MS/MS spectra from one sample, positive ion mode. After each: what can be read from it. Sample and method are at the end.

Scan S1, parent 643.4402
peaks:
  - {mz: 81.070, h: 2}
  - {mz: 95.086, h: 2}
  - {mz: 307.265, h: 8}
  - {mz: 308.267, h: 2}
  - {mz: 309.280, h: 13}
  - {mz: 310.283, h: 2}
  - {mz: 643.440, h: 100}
Small ions: 95.086 C7H11+, 81.070 C6H9+. Elutes at 24.8 min.

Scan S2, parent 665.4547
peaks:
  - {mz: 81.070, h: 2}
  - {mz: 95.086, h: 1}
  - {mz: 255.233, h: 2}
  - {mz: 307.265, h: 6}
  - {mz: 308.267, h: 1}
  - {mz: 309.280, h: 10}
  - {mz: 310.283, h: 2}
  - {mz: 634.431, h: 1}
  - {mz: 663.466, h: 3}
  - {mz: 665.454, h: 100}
Small ions: 95.086 C7H11+, 81.070 C6H9+. Elutes at 24.8 min.

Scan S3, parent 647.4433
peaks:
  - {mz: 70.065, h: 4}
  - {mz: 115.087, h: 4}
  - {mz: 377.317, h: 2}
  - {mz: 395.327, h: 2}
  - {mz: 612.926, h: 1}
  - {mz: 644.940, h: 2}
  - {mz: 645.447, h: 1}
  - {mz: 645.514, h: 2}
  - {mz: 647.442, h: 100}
Small ions: 115.087 C5H11N2O+, 70.065 C4H8N+. Possible markers: 70.065 (proline immonium). Elutes at 24.7 min.

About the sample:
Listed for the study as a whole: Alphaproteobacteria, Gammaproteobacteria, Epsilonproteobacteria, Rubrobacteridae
Instrument: maXis
This injection: extract: acetone extract of biomass; material: bacterial cells; method: C18 reversed phase, positive ESI, maXis QToF
Data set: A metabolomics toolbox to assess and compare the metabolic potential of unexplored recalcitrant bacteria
